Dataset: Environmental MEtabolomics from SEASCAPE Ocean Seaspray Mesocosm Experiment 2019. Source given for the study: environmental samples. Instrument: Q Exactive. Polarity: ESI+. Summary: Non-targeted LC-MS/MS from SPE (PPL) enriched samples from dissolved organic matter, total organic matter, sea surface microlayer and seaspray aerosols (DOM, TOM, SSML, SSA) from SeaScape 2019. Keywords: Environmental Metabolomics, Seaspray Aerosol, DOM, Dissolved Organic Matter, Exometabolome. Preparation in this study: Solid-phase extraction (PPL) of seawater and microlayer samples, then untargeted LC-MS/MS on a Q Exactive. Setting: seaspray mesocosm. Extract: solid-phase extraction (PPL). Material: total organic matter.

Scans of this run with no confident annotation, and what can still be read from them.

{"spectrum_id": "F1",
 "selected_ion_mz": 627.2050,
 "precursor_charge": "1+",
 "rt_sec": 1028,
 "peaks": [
  {"mz": 323.1493, "int": 1000, "label": "C17H23O6+"},
  {"mz": 217.0862, "int": 927, "label": "C13H13O3+"},
  {"mz": 305.0637, "int": 888, "label": "C13H14NaO7+"},
  {"mz": 193.0497, "int": 726, "label": "C10H9O4+"},
  {"mz": 149.0237, "int": 616, "label": "C8H5O3+"},
  {"mz": 351.1442, "int": 522, "label": "C18H23O7+"},
  {"mz": 511.1740, "int": 466},
  {"mz": 255.0864, "int": 447, "label": "C12H15O6+"},
  {"mz": 373.1260, "int": 399, "label": "C18H22NaO7+"},
  {"mz": 539.1713, "int": 333},
  {"mz": 283.0816, "int": 288, "label": "C13H15O7+"},
  {"mz": 163.0390, "int": 247, "label": "C9H7O3+"},
  {"mz": 324.1520, "int": 198},
  {"mz": 345.1319, "int": 188}
]}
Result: Likely formula C30H36O13 ([M+Na]+, ion C30H36NaO13+). Estimated probability 0.79.

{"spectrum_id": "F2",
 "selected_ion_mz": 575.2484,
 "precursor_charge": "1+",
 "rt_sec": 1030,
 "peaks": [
  {"mz": 225.0734, "int": 1000, "label": "C9H14NaO5+"},
  {"mz": 391.1357, "int": 943, "label": "C18H24NaO8+"},
  {"mz": 489.1467, "int": 614},
  {"mz": 323.1462, "int": 513, "label": "C15H24NaO6+"},
  {"mz": 351.1444, "int": 473, "label": "C18H23O7+"},
  {"mz": 217.0862, "int": 348, "label": "C13H13O3+"},
  {"mz": 373.1627, "int": 295, "label": "C19H26NaO6+"},
  {"mz": 373.1279, "int": 250, "label": "C20H21O7+"},
  {"mz": 283.0810, "int": 233, "label": "C13H15O7+"},
  {"mz": 149.0233, "int": 212, "label": "C8H5O3+"},
  {"mz": 163.0387, "int": 207, "label": "C9H7O3+"},
  {"mz": 459.1646, "int": 134},
  {"mz": 489.1985, "int": 113},
  {"mz": 305.0655, "int": 99, "label": "C15H13O7+"}
]}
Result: Best ion formula, uncertain: C28H40NaO11+. A better scan would help confirm this. Estimated probability 0.72.

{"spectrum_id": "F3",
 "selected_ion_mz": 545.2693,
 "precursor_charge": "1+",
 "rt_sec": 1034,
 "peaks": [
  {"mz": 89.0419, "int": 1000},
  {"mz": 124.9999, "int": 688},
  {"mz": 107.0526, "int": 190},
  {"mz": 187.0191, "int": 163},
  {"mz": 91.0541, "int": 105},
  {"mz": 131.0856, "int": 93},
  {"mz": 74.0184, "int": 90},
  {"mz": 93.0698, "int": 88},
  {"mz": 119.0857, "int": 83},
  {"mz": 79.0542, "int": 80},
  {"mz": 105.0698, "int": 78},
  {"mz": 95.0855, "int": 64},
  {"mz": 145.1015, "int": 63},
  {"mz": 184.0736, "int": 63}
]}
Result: Small ions: 145.1015 C11H13+, 131.0856 C10H11+, 119.0857 C9H11+, 105.0698 C8H9+, 95.0855 C7H11+, 93.0698 C7H9+, 91.0541 C7H7+, 79.0542 C6H7+. Tentative formulas, best first: C27H46O7PS+ (score 0.10, explains 96%). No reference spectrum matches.

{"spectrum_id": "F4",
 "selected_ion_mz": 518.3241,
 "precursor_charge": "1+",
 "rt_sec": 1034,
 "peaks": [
  {"mz": 184.0735, "int": 1000, "label": "C5H15NO4P+"},
  {"mz": 104.1070, "int": 519, "label": "C5H14NO+"},
  {"mz": 86.0963, "int": 198, "label": "C5H12N+"},
  {"mz": 124.9998, "int": 65, "label": "C2H6O4P+"}
]}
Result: Likely formula C26H48NO7P ([M+H]+, ion C26H49NO7P+). Class: Glycerophospholipids. Estimated probability 0.90.

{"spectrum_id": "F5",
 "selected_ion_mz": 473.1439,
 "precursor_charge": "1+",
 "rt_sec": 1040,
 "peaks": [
  {"mz": 149.0234, "int": 1000, "label": "C8H5O3+"},
  {"mz": 321.1698, "int": 534},
  {"mz": 387.1047, "int": 467},
  {"mz": 253.1071, "int": 294, "label": "C13H17O5+"},
  {"mz": 193.0491, "int": 245, "label": "C10H9O4+"},
  {"mz": 217.0870, "int": 224},
  {"mz": 341.0686, "int": 219},
  {"mz": 385.0974, "int": 208},
  {"mz": 150.0270, "int": 178},
  {"mz": 69.0698, "int": 155, "label": "C5H9+"},
  {"mz": 221.0452, "int": 154, "label": "C11H9O5+"},
  {"mz": 359.0807, "int": 145},
  {"mz": 235.0979, "int": 139},
  {"mz": 107.0861, "int": 138, "label": "C8H11+"}
]}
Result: Best ion formula, uncertain: C24H25O10+. A better scan would help confirm this. Estimated probability 0.71.
Chance of each structure for C24H24O10 [M+H]+: O=C1OCCOCCOC(=O)c2ccc(cc2)C(=O)OCCOCCOC(=O)c2ccc1cc2 26% | O=C1OCCOCCOC(=O)c2ccccc2C(=O)OCCOCCOC(=O)c2ccccc21 6% | something else 68%

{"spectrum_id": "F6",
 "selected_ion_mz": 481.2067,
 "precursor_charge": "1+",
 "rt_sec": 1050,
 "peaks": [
  {"mz": 163.0390, "int": 1000, "label": "C9H7O3+"},
  {"mz": 189.0546, "int": 434, "label": "C11H9O3+"},
  {"mz": 149.0232, "int": 393, "label": "C8H5O3+"},
  {"mz": 253.1067, "int": 366, "label": "C13H17O5+"},
  {"mz": 113.0232, "int": 315, "label": "C5H5O3+"},
  {"mz": 293.1377, "int": 312, "label": "C16H21O5+"},
  {"mz": 181.0496, "int": 156, "label": "C9H9O4+"},
  {"mz": 207.0657, "int": 156, "label": "C11H11O4+"},
  {"mz": 249.1120, "int": 150, "label": "C14H17O4+"},
  {"mz": 405.1548, "int": 137, "label": "C21H25O8+ loss of C3H8O2"},
  {"mz": 69.0697, "int": 115, "label": "C5H9+"},
  {"mz": 171.0655, "int": 97, "label": "C8H11O4+"},
  {"mz": 199.0974, "int": 80, "label": "C10H15O4+"},
  {"mz": 217.0873, "int": 63}
]}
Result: Likely formula C24H32O10 ([M+H]+, ion C24H33O10+). Estimated probability 0.73.

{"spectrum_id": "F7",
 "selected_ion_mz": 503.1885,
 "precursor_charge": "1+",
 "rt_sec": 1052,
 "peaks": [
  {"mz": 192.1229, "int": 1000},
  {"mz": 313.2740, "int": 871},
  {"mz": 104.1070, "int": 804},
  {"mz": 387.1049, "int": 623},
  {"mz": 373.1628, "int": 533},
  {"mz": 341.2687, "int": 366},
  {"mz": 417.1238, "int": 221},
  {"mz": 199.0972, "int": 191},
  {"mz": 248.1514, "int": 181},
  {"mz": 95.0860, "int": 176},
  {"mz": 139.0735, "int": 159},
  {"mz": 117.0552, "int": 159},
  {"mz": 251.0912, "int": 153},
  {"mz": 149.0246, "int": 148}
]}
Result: Best ion formula, uncertain: C24H32NaO10+. A better scan would help confirm this.

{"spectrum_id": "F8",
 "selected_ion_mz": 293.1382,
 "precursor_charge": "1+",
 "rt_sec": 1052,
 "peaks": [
  {"mz": 253.1072, "int": 1000, "label": "C13H17O5+ loss of C3H4"},
  {"mz": 149.0234, "int": 401, "label": "C8H5O3+"},
  {"mz": 189.0548, "int": 315, "label": "C11H9O3+"},
  {"mz": 293.1371, "int": 308, "label": "precursor"},
  {"mz": 235.0608, "int": 61, "label": "C12H11O5+ loss of C4H10"},
  {"mz": 167.0338, "int": 53, "label": "C8H7O4+"},
  {"mz": 207.0656, "int": 52, "label": "C11H11O4+ loss of C5H10O"},
  {"mz": 251.0468, "int": 46},
  {"mz": 253.0741, "int": 36},
  {"mz": 133.1011, "int": 27},
  {"mz": 235.0947, "int": 25},
  {"mz": 251.1437, "int": 22}
]}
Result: Best ion formula, uncertain: C16H21O5+. Estimated probability 0.78.

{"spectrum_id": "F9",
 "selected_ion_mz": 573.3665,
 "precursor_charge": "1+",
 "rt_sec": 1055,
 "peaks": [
  {"mz": 412.3215, "int": 1000, "label": "C27H42NO2+"},
  {"mz": 430.3320, "int": 606, "label": "C27H44NO3+"},
  {"mz": 448.3436, "int": 128},
  {"mz": 278.2473, "int": 127, "label": "C18H32NO+"},
  {"mz": 316.2635, "int": 122, "label": "C21H34NO+"},
  {"mz": 328.2633, "int": 111, "label": "C22H34NO+"},
  {"mz": 206.1179, "int": 97, "label": "C12H16NO2+"},
  {"mz": 178.1226, "int": 96, "label": "C11H16NO+"},
  {"mz": 161.0962, "int": 76, "label": "C11H13O+"},
  {"mz": 400.3206, "int": 74, "label": "C26H42NO2+"},
  {"mz": 133.1011, "int": 55, "label": "C10H13+"},
  {"mz": 126.0317, "int": 52, "label": "C2H9NO3P+"},
  {"mz": 81.0698, "int": 48, "label": "C6H9+"},
  {"mz": 95.0853, "int": 46, "label": "C7H11+"}
]}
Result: Best ion formula, uncertain: C29H54N2O7P+. This ion alone may not settle the call. Estimated probability 0.60.

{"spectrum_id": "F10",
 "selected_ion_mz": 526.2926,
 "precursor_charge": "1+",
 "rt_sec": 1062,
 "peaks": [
  {"mz": 86.0963, "int": 1000, "label": "C5H12N+"},
  {"mz": 124.9997, "int": 410, "label": "C2H6O4P+"},
  {"mz": 163.0160, "int": 368, "label": "C5H8O4P+"},
  {"mz": 181.0266, "int": 300, "label": "C5H10O5P+"},
  {"mz": 91.0542, "int": 200, "label": "C7H7+"},
  {"mz": 93.0695, "int": 191, "label": "C7H9+"},
  {"mz": 67.0541, "int": 187, "label": "C5H7+"},
  {"mz": 119.0858, "int": 147, "label": "C9H11+"},
  {"mz": 131.0858, "int": 141, "label": "C10H11+"},
  {"mz": 145.1017, "int": 140, "label": "C11H13+"},
  {"mz": 385.2792, "int": 131},
  {"mz": 133.1010, "int": 131, "label": "C10H13+"},
  {"mz": 95.0854, "int": 107, "label": "C7H11+"},
  {"mz": 345.1241, "int": 78}
]}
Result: Best ion formula, uncertain: C27H45NO7P+. Estimated probability 0.78.

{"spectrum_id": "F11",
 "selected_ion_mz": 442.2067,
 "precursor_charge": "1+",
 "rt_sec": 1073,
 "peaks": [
  {"mz": 321.1331, "int": 1000, "label": "C17H21O6+"},
  {"mz": 281.1018, "int": 649, "label": "C14H17O6+"},
  {"mz": 249.0756, "int": 463, "label": "C13H13O5+"},
  {"mz": 221.0807, "int": 390, "label": "C12H13O4+"},
  {"mz": 189.0545, "int": 365, "label": "C11H9O3+"},
  {"mz": 163.0389, "int": 346, "label": "C9H7O3+"},
  {"mz": 149.0231, "int": 117, "label": "C8H5O3+"},
  {"mz": 311.1118, "int": 87, "label": "C15H19O7+"},
  {"mz": 207.0650, "int": 40, "label": "C11H11O4+"},
  {"mz": 145.0858, "int": 36},
  {"mz": 73.0647, "int": 27},
  {"mz": 115.0750, "int": 26},
  {"mz": 261.1115, "int": 25}
]}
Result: Likely formula C21H28O9 ([M+NH4]+, ion C21H32NO9+). Estimated probability 0.89.

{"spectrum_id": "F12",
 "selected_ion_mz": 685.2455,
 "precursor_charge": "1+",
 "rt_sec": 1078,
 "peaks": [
  {"mz": 305.0655, "int": 1000, "label": "C15H13O7+"},
  {"mz": 403.1414, "int": 820},
  {"mz": 403.1799, "int": 438, "label": "C15H31O12+"},
  {"mz": 569.1826, "int": 341, "label": "C24H34NaO14+"},
  {"mz": 305.1014, "int": 339, "label": "C16H17O6+"},
  {"mz": 541.1715, "int": 149, "label": "C28H29O11+"},
  {"mz": 333.0953, "int": 121, "label": "C15H18NaO7+"},
  {"mz": 404.1367, "int": 113},
  {"mz": 306.0694, "int": 109},
  {"mz": 149.0231, "int": 108, "label": "C8H5O3+"},
  {"mz": 184.0736, "int": 76},
  {"mz": 570.1829, "int": 70},
  {"mz": 431.1744, "int": 69},
  {"mz": 425.0911, "int": 69, "label": "C13H22NaO14+"}
]}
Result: Best ion formula, uncertain: C33H42NaO14+. Estimated probability 0.51.

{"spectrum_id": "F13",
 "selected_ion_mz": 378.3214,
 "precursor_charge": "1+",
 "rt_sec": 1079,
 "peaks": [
  {"mz": 73.0648, "int": 1000, "label": "C4H9O+"},
  {"mz": 273.0080, "int": 104},
  {"mz": 344.3722, "int": 90},
  {"mz": 187.1646, "int": 89},
  {"mz": 125.1094, "int": 88},
  {"mz": 160.8307, "int": 83},
  {"mz": 89.8730, "int": 81}
]}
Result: Best ion formula, uncertain: C20H44NO5+. A better scan would help confirm this. Estimated probability 0.71.

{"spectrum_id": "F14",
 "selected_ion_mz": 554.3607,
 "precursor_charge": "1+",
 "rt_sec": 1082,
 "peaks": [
  {"mz": 104.1069, "int": 1000, "label": "C5H14NO+"},
  {"mz": 184.0736, "int": 542, "label": "C5H15NO4P+"},
  {"mz": 130.0864, "int": 193, "label": "C6H12NO2+"},
  {"mz": 86.0963, "int": 170, "label": "C5H12N+"},
  {"mz": 124.9999, "int": 114, "label": "C2H6O4P+"},
  {"mz": 105.1102, "int": 31},
  {"mz": 60.0807, "int": 27},
  {"mz": 98.0603, "int": 20}
]}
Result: Best ion formula, uncertain: C30H53NO6P+. Class: Glycerophospholipids. Estimated probability 0.79.

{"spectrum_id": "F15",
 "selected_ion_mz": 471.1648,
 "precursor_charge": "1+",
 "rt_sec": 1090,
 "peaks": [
  {"mz": 149.0235, "int": 1000, "label": "C8H5O3+"},
  {"mz": 341.0659, "int": 295, "label": "C18H13O7+"},
  {"mz": 193.0497, "int": 276, "label": "C10H9O4+"},
  {"mz": 217.0861, "int": 258, "label": "C13H13O3+"},
  {"mz": 261.1125, "int": 84, "label": "C15H17O4+"},
  {"mz": 359.0764, "int": 65, "label": "C18H15O8+"},
  {"mz": 385.0923, "int": 60, "label": "C20H17O8+ loss of C5H10O"},
  {"mz": 150.0268, "int": 60},
  {"mz": 69.0697, "int": 50, "label": "C5H9+"},
  {"mz": 471.1643, "int": 49, "label": "precursor"},
  {"mz": 199.0756, "int": 49, "label": "C13H11O2+"},
  {"mz": 342.0691, "int": 40},
  {"mz": 218.0898, "int": 27}
]}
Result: Best ion formula, uncertain: C25H27O9+. Possibly formed in the source. Estimated probability 0.81.

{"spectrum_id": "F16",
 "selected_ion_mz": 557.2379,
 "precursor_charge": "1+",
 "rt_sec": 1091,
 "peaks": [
  {"mz": 149.0234, "int": 1000, "label": "C8H5O3+"},
  {"mz": 189.0547, "int": 436, "label": "C11H9O3+"},
  {"mz": 207.0654, "int": 166, "label": "C11H11O4+"},
  {"mz": 217.0860, "int": 124, "label": "C13H13O3+"},
  {"mz": 253.1070, "int": 124, "label": "C13H17O5+"},
  {"mz": 247.0958, "int": 63, "label": "C14H15O4+"},
  {"mz": 355.0815, "int": 61, "label": "C19H15O7+"},
  {"mz": 401.1219, "int": 53, "label": "C21H21O8+"},
  {"mz": 293.1396, "int": 47},
  {"mz": 383.1123, "int": 46, "label": "C21H19O7+"},
  {"mz": 373.0919, "int": 42, "label": "C19H17O8+"},
  {"mz": 69.0698, "int": 42, "label": "C5H9+"},
  {"mz": 163.0389, "int": 31},
  {"mz": 235.0962, "int": 29}
]}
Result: Best ion formula, uncertain: C30H37O10+. Estimated probability 0.65.

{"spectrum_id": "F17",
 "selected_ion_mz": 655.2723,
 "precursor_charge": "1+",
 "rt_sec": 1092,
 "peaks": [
  {"mz": 539.1887, "int": 1000, "label": "C27H32NaO10+"},
  {"mz": 305.0993, "int": 769, "label": "C14H18NaO6+"},
  {"mz": 403.1751, "int": 605, "label": "C22H27O7+"},
  {"mz": 540.2085, "int": 261},
  {"mz": 149.0234, "int": 233, "label": "C8H5O3+"},
  {"mz": 184.0733, "int": 175, "label": "C9H12O4+•"},
  {"mz": 373.1612, "int": 162, "label": "C19H26NaO6+"},
  {"mz": 404.1783, "int": 118},
  {"mz": 305.0661, "int": 103, "label": "C15H13O7+"},
  {"mz": 403.1383, "int": 103, "label": "C21H23O8+"},
  {"mz": 217.0864, "int": 85, "label": "C13H13O3+"},
  {"mz": 207.0655, "int": 84, "label": "C11H11O4+"},
  {"mz": 539.1227, "int": 81},
  {"mz": 351.1782, "int": 78, "label": "C17H28NaO6+"}
]}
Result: Likely formula C33H44O12 ([M+Na]+, ion C33H44NaO12+). A better scan would help confirm this. Estimated probability 0.86.

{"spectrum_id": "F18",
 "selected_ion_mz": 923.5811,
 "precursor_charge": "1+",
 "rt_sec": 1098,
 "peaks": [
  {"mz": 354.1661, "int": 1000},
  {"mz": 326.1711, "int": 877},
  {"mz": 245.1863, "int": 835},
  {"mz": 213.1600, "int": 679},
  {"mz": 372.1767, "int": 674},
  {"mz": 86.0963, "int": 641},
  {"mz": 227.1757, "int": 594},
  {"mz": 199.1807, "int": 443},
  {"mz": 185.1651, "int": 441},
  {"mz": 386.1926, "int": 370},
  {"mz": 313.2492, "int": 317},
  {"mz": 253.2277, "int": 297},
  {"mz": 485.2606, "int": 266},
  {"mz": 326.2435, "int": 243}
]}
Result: Small ions: 86.0963 C5H12N+. No confident formula. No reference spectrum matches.

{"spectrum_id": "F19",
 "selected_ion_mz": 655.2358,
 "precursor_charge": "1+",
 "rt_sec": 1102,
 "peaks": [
  {"mz": 539.1691, "int": 1000},
  {"mz": 540.1717, "int": 279},
  {"mz": 511.1577, "int": 104, "label": "C25H28NaO10+"},
  {"mz": 539.0864, "int": 94},
  {"mz": 149.0234, "int": 80, "label": "C8H5O3+"},
  {"mz": 257.0790, "int": 76, "label": "C13H14NaO4+"},
  {"mz": 351.1503, "int": 71},
  {"mz": 351.1839, "int": 71},
  {"mz": 305.0653, "int": 64, "label": "C15H13O7+"},
  {"mz": 217.0859, "int": 63, "label": "C13H13O3+"},
  {"mz": 373.1302, "int": 62},
  {"mz": 539.0504, "int": 50},
  {"mz": 541.1752, "int": 44},
  {"mz": 283.0816, "int": 42, "label": "C13H15O7+"}
]}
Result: Likely formula C32H40O13 ([M+Na]+, ion C32H40NaO13+). A better scan would help confirm this. Estimated probability 0.75.

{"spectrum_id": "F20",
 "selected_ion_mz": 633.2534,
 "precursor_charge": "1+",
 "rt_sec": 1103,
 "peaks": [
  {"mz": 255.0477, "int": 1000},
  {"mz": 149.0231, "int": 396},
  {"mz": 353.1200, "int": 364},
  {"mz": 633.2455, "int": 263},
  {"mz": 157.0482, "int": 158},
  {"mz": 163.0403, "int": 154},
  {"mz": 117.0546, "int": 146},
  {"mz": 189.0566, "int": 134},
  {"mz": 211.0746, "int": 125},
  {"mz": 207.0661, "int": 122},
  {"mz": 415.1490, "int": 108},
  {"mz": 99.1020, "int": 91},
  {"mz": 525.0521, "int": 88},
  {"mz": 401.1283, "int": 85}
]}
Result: Best ion formula, uncertain: C32H41O13+. A better scan would help confirm this.

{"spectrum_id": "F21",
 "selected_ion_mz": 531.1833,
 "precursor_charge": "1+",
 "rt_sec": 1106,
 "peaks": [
  {"mz": 387.1053, "int": 1000, "label": "C18H20NaO8+"},
  {"mz": 531.1840, "int": 574, "label": "precursor"},
  {"mz": 163.0392, "int": 366, "label": "C9H7O3+"},
  {"mz": 221.0808, "int": 262, "label": "C12H13O4+"},
  {"mz": 149.0235, "int": 171, "label": "C8H5O3+"},
  {"mz": 401.1568, "int": 146, "label": "C20H26NaO7+"},
  {"mz": 253.1065, "int": 120, "label": "C13H17O5+"},
  {"mz": 257.0786, "int": 119, "label": "C13H14NaO4+"},
  {"mz": 293.1380, "int": 109, "label": "C16H21O5+"},
  {"mz": 379.1763, "int": 108},
  {"mz": 153.0160, "int": 101, "label": "C5H6NaO4+"},
  {"mz": 388.1068, "int": 91},
  {"mz": 73.0646, "int": 84, "label": "C4H9O+"},
  {"mz": 189.0547, "int": 74, "label": "C11H9O3+"}
]}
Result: Best ion formula, uncertain: C25H32NaO11+. Estimated probability 0.55.

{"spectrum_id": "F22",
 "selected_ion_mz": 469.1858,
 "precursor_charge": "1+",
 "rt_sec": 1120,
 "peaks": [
  {"mz": 149.0234, "int": 1000, "label": "C8H5O3+"},
  {"mz": 217.0860, "int": 316, "label": "C13H13O3+"},
  {"mz": 69.0696, "int": 128, "label": "C5H9+"},
  {"mz": 401.1250, "int": 80},
  {"mz": 235.0951, "int": 72},
  {"mz": 383.1139, "int": 70},
  {"mz": 379.2315, "int": 53},
  {"mz": 133.1017, "int": 47, "label": "C10H13+"},
  {"mz": 123.1168, "int": 44, "label": "C9H15+"},
  {"mz": 167.0341, "int": 40, "label": "C8H7O4+"},
  {"mz": 95.0855, "int": 40},
  {"mz": 253.1053, "int": 38},
  {"mz": 107.0858, "int": 36},
  {"mz": 93.0698, "int": 35}
]}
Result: Best ion formula, uncertain: C26H29O8+. Estimated probability 0.58.

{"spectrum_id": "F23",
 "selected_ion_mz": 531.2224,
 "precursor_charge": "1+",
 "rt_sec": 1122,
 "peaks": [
  {"mz": 163.0391, "int": 1000, "label": "C9H7O3+"},
  {"mz": 149.0235, "int": 609, "label": "C8H5O3+"},
  {"mz": 415.1388, "int": 432, "label": "C22H23O8+"},
  {"mz": 249.1122, "int": 315, "label": "C14H17O4+"},
  {"mz": 189.0544, "int": 182, "label": "C11H9O3+"},
  {"mz": 117.0545, "int": 168, "label": "C5H9O3+"},
  {"mz": 59.0490, "int": 134, "label": "C3H7O+"},
  {"mz": 235.0969, "int": 113, "label": "C13H15O4+"},
  {"mz": 139.1118, "int": 108, "label": "C9H15O+"},
  {"mz": 69.0697, "int": 98, "label": "C5H9+"},
  {"mz": 217.0859, "int": 90, "label": "C13H13O3+"},
  {"mz": 181.0504, "int": 76, "label": "C9H9O4+"},
  {"mz": 293.1390, "int": 64, "label": "C16H21O5+"},
  {"mz": 207.0655, "int": 62, "label": "C11H11O4+"}
]}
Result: Likely formula C28H34O10 ([M+H]+, ion C28H35O10+). Estimated probability 0.86.

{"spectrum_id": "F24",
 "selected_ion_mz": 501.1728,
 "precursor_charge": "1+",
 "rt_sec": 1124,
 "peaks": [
  {"mz": 501.1737, "int": 1000, "label": "precursor"},
  {"mz": 349.1651, "int": 289, "label": "C19H25O6+"},
  {"mz": 217.0862, "int": 287, "label": "C13H13O3+"},
  {"mz": 281.1021, "int": 181, "label": "C14H17O6+"},
  {"mz": 249.0764, "int": 159, "label": "C13H13O5+"},
  {"mz": 149.0235, "int": 107, "label": "C8H5O3+"},
  {"mz": 215.1432, "int": 49, "label": "C15H19O+"},
  {"mz": 371.1472, "int": 43, "label": "C19H24NaO6+"},
  {"mz": 153.0160, "int": 42, "label": "C5H6NaO4+"},
  {"mz": 69.0699, "int": 39, "label": "C5H9+"},
  {"mz": 221.0788, "int": 34, "label": "C10H14NaO4+"},
  {"mz": 350.1686, "int": 32},
  {"mz": 113.0240, "int": 28, "label": "C5H5O3+"},
  {"mz": 199.0974, "int": 27, "label": "C10H15O4+"}
]}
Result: Best ion formula, uncertain: C24H30NaO10+. This ion alone may not settle the call. Estimated probability 0.79.

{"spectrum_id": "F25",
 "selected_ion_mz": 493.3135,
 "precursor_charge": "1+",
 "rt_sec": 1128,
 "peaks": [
  {"mz": 493.3142, "int": 1000, "label": "precursor"},
  {"mz": 381.1890, "int": 11, "label": "C18H30NaO7+"},
  {"mz": 171.0631, "int": 7, "label": "C6H12NaO4+"},
  {"mz": 155.0683, "int": 5, "label": "C6H12NaO3+"}
]}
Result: Best ion formula, uncertain: C26H46NaO7+. Estimated probability 0.86.
Chance of each structure for C26H46O7 [M+Na]+: CC(C)(C)CC(C)(C)c1ccc(OCCOCCOCCOCCOCCOCCO)cc1 28% | something else 72%

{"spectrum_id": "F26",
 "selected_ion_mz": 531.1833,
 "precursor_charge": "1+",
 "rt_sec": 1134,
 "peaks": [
  {"mz": 531.1826, "int": 1000, "label": "precursor"},
  {"mz": 387.1055, "int": 268, "label": "C18H20NaO8+"},
  {"mz": 167.0677, "int": 216, "label": "C7H12NaO3+"},
  {"mz": 363.1634, "int": 208},
  {"mz": 401.1569, "int": 149, "label": "C20H26NaO7+"},
  {"mz": 73.0644, "int": 134, "label": "C4H9O+"},
  {"mz": 149.0232, "int": 115, "label": "C8H5O3+"},
  {"mz": 199.0969, "int": 92, "label": "C10H15O4+"},
  {"mz": 113.0234, "int": 69, "label": "C5H5O3+"},
  {"mz": 147.1163, "int": 68, "label": "C11H15+"},
  {"mz": 145.0860, "int": 67, "label": "C7H13O3+"},
  {"mz": 303.0845, "int": 66, "label": "C14H16NaO6+"},
  {"mz": 173.0967, "int": 66, "label": "C12H13O+"},
  {"mz": 333.0970, "int": 66, "label": "C17H17O7+"}
]}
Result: Best ion formula, uncertain: C25H32NaO11+. Estimated probability 0.64.

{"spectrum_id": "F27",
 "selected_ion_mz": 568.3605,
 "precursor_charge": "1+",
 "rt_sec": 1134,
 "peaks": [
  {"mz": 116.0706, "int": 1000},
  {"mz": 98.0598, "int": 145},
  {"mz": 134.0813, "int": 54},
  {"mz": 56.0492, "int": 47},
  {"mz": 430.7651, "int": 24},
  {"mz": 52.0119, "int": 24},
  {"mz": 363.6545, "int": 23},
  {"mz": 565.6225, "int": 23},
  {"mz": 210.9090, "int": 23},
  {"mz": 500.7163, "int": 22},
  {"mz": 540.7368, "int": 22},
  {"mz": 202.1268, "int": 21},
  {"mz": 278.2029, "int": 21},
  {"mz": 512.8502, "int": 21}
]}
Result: Tentative formulas, best first: C27H55NO9P+ (score 0.56, explains 57%). The first would be C27H54NO9P as [M+H]+. Under C27H55NO9P+: fragment formulas: 134.0813 C5H12NO3+, 116.0706 C5H10NO2+, 98.0598 C5H8NO+, 56.0492 C3H6N+. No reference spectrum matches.

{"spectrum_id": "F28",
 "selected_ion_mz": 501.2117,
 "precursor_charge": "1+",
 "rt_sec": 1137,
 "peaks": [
  {"mz": 163.0390, "int": 1000, "label": "C9H7O3+"},
  {"mz": 149.0236, "int": 695, "label": "C8H5O3+"},
  {"mz": 253.1067, "int": 426, "label": "C13H17O5+"},
  {"mz": 249.1121, "int": 390, "label": "C14H17O4+"},
  {"mz": 217.0863, "int": 267, "label": "C13H13O3+"},
  {"mz": 415.1408, "int": 223},
  {"mz": 321.1700, "int": 197, "label": "C18H25O5+"},
  {"mz": 69.0695, "int": 171, "label": "C5H9+"},
  {"mz": 235.0959, "int": 165, "label": "C13H15O4+"},
  {"mz": 167.0336, "int": 98, "label": "C8H7O4+"},
  {"mz": 181.0488, "int": 77, "label": "C9H9O4+"},
  {"mz": 189.0535, "int": 73},
  {"mz": 341.0674, "int": 67},
  {"mz": 150.0263, "int": 54}
]}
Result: Likely formula C27H32O9 ([M+H]+, ion C27H33O9+). Estimated probability 0.81.

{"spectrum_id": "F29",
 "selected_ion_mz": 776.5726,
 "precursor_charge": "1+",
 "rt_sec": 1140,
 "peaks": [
  {"mz": 89.0596, "int": 1000, "label": "C4H9O2+"},
  {"mz": 133.0860, "int": 504, "label": "C6H13O3+"},
  {"mz": 184.0728, "int": 139, "label": "C9H12O4+•"},
  {"mz": 87.0439, "int": 122, "label": "C4H7O2+"},
  {"mz": 107.0701, "int": 108, "label": "C4H11O3+"},
  {"mz": 177.1122, "int": 72, "label": "C8H17O4+"},
  {"mz": 130.0864, "int": 40}
]}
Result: Best ion formula, uncertain: C38H82NO14+. Class: Organooxygen compounds. Estimated probability 0.50.
Chance of each structure for C38H78O14 [M+NH4]+: CCCCCCCCCCCCOCCOCCOCCOCCOCCOCCOCCOCCOCCOCCOCCOCCOCCO 42% | something else 58%
